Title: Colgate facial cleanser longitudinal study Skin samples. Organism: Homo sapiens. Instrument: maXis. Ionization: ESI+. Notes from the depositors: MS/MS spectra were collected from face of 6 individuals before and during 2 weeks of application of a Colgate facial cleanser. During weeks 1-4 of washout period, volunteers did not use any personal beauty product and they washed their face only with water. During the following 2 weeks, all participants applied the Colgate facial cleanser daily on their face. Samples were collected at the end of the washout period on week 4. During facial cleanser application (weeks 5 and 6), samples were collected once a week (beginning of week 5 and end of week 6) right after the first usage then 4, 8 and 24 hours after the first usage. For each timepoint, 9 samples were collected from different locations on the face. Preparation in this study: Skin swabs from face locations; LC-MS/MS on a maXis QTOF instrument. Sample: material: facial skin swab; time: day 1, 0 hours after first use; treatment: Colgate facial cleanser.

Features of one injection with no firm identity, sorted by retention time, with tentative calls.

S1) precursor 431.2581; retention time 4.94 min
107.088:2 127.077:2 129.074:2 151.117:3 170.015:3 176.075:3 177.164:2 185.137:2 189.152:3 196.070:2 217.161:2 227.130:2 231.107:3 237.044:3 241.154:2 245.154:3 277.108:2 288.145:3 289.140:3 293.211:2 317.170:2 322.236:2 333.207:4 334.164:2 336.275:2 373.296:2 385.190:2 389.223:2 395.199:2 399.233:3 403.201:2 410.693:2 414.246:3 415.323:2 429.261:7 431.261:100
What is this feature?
Tentative composition C20H40NaO8+. Another ion of the same compound would help confirm this.

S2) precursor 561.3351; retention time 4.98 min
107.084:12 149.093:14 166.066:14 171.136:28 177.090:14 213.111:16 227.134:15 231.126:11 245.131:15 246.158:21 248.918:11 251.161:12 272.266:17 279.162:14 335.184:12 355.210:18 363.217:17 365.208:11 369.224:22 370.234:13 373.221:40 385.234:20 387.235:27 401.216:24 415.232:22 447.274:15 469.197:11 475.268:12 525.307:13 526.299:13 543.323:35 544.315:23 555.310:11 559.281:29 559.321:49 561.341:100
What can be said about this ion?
Tentative formulas, best first: C31H49N2O5S+ (85% of fragment height); C27H49N2O10+ (81% of fragment height). If right, neutral C31H48N2O5S, [M+H]+. If C31H49N2O5S+: peaks explained: 543.323 C31H47N2O4S+, 526.299 C31H44NO4S+, 447.274 C30H39OS+, 401.216 C24H33O3S+, 387.235 C24H35O2S+, 385.234 C24H33O4+, 373.221 C23H33O2S+, 369.224 C24H33OS+, 355.210 C23H31OS+, 335.184 C19H27O5+, 279.162 C13H27O4S+, 251.161 C10H23N2O5+, 213.111 C11H17O4+, 177.090 C11H13O2+, 171.136 C10H19O2+, 166.066 C12H8N+, 149.093 C5H13N2O3+. Mass differences fit H2O to 543.323, H2O + NH3 to 526.299.

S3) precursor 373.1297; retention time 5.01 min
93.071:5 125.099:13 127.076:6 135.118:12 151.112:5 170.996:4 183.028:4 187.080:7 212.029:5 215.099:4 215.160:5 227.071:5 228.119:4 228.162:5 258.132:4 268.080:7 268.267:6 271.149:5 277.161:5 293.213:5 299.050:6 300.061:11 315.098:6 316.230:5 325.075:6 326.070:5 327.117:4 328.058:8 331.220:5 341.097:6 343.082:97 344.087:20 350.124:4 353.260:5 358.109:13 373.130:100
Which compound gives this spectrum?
Likely formula C20H20O7 ([M+H]+, ion C20H21O7+).
Possible structures for C20H20O7 [M+H]+ (probability): Tangeritin, COc1ccc(-c2cc(=O)c3c(OC)c(OC)c(OC)c(OC)c3o2)cc1: 26%; Auranetin, COc1ccc(-c2oc3c(OC)c(OC)c(OC)cc3c(=O)c2OC)cc1: 7%; not listed: 67%
Peaks: 93.071 = C7H9+; 127.076 = C7H11O2+; 151.112 = C10H15O+; 183.028 = C8H7O5+ (loss of C12H14O2); 227.071 = C14H11O3+ (loss of C6H10O4); 343.082 = C18H15O7+ (loss of C2H6); 373.130 = C20H21O7+ precursor

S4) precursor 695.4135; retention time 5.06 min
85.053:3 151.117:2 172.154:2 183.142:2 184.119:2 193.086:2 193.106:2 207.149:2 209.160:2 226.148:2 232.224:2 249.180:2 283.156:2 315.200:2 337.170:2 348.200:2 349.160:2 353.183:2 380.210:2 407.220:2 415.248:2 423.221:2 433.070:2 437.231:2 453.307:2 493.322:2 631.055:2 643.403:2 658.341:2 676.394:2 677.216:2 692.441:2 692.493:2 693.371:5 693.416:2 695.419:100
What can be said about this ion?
Tentative composition C32H64NaO14+. Another ion of the same compound would help confirm this.

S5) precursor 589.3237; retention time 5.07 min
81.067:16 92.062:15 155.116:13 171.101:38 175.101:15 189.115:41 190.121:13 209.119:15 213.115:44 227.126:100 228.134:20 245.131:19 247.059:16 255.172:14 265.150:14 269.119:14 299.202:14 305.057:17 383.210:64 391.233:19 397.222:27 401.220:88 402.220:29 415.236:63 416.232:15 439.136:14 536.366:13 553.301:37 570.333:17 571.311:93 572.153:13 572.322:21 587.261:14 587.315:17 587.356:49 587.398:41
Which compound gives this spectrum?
Composition C29H49O12+; not identified further. A better scan would help confirm this.

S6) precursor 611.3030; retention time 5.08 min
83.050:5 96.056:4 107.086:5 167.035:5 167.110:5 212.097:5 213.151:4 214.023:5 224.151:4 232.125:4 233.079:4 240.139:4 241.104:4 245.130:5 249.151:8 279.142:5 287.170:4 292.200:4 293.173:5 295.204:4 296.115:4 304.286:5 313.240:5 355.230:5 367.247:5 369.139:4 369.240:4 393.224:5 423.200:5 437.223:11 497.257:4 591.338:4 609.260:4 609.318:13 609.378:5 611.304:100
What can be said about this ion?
Tentative composition C29H48NaO12+. Class: Glycerolipids. Another ion of the same compound would help confirm this.
Peaks: 83.050 = C5H7O+; 107.086 = C8H11+; 241.104 = C10H18NaO5+; 279.142 = C12H23O7+; 355.230 = C16H35O8+; 369.240 = C22H34NaO3+; 611.304 = C29H48NaO12+ precursor

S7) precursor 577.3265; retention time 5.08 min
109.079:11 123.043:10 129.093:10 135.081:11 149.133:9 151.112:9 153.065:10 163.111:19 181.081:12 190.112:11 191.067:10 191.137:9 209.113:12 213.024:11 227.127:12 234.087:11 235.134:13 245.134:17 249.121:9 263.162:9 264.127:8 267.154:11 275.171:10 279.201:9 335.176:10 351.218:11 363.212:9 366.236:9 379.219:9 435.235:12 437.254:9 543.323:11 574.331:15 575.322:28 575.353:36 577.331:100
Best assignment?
Low-mass fragments fit 149.133 C11H17+, 135.081 C9H11O+.

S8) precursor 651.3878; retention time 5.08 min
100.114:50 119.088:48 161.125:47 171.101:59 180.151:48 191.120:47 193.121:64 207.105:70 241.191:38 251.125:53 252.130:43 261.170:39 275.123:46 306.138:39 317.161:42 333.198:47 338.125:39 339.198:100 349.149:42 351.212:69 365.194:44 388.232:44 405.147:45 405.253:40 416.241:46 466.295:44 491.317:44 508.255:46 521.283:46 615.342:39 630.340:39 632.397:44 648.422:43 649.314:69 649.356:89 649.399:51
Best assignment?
Tentative composition C30H60NaO13+. Another ion of the same compound would help confirm this.

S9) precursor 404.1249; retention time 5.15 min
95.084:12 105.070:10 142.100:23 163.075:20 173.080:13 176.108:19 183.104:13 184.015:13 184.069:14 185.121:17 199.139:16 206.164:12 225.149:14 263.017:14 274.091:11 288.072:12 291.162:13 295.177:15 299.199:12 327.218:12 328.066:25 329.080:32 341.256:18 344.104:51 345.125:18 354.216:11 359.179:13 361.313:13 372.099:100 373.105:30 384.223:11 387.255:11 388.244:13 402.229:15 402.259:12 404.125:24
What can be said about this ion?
Tentative composition C21H23ClNO5+.

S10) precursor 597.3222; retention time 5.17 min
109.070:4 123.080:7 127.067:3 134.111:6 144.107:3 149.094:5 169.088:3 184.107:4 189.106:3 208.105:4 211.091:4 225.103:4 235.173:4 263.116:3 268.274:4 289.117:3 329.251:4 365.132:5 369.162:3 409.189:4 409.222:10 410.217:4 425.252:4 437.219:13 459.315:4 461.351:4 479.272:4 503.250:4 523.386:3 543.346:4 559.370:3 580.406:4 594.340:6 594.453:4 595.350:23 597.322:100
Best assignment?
Composition C29H50NaO11+; not identified further. Another ion of the same compound would help confirm this.

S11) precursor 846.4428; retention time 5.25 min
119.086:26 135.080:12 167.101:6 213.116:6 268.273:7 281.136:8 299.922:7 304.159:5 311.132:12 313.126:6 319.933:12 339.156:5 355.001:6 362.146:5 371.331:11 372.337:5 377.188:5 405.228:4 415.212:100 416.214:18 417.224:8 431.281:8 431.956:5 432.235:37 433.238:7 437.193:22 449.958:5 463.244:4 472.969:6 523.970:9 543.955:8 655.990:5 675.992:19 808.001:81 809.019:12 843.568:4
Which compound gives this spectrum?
Likely formula C24H30O6 ([2M+NH4]+, ion C48H64NO12+). Another ion of the same compound would help confirm this.
Peaks: 119.086 = C9H11+; 135.080 = C9H11O+; 281.136 = C15H21O5+; 311.132 = C12H23O9+; 313.126 = C15H21O7+; 362.146 = C15H24NO9+; 371.331 = C26H43O+; 377.188 = C28H25O+; 405.228 = C23H33O6+; 415.212 = C24H31O6+; 432.235 = C24H34NO6+

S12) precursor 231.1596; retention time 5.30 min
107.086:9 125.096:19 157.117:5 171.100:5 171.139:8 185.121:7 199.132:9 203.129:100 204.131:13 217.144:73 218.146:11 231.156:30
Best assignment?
Tentatively 9-O-ethyl 1-O-methyl nonanedioate, CCOC(=O)CCCCCCCC(=O)OC (C12H22O4, [M+H]+). Class: Fatty Acyls.
Possible structures for C12H22O4 [M+H]+ (probability): 9-O-ethyl 1-O-methyl nonanedioate, CCOC(=O)CCCCCCCC(=O)OC: 64%; not listed: 36%
Peaks: 107.086 = C8H11+ (loss of C4H12O4); 125.096 = C8H13O+ (loss of C4H10O3); 171.139 = C10H19O2+ (loss of C2H4O2); 199.132 = C11H19O3+ (loss of CH4O); 203.129 = C10H19O4+ (loss of C2H4); 217.144 = C11H21O4+ (loss of CH2)

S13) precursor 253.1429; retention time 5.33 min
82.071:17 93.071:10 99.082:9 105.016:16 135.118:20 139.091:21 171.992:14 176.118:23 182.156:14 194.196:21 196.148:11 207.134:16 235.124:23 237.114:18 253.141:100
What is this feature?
Tentative composition C12H22NaO4+. A better scan would help confirm this.

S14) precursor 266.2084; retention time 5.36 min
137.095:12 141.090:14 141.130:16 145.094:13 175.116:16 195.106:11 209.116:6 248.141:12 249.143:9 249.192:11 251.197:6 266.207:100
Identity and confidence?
Composition C14H29NNaO2+; not identified further. Another ion of the same compound would help confirm this.

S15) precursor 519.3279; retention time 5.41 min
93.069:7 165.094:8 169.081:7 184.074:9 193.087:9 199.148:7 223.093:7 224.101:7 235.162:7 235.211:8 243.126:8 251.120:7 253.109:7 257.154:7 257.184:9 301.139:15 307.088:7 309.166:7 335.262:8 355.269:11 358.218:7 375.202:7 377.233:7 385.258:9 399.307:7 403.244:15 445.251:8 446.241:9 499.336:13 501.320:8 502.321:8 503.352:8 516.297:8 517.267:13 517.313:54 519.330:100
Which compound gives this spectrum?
Tentative formulas, best first: C25H47N2O9+ (72% of fragment height). Mass differences fit H2O to 501.320.

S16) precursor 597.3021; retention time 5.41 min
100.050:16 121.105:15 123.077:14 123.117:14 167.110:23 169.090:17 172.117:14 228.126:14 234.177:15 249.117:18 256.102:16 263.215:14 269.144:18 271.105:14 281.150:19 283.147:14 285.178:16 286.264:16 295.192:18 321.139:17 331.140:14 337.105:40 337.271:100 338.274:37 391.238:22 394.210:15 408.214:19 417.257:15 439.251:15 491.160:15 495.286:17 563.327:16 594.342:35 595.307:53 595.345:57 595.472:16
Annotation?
Tentatively the lipid LPI 18:2 (C27H49O12P, [M+H]+). A better scan would help confirm this.
Peaks: 123.117 = C9H15+; 281.150 = C12H26O5P+; 295.192 = C17H27O4+; 331.140 = C15H23O8+; 337.105 = C13H22O8P+; 337.271 = C21H37O3+; 417.257 = C25H38O3P+ (loss of C2H12O9)
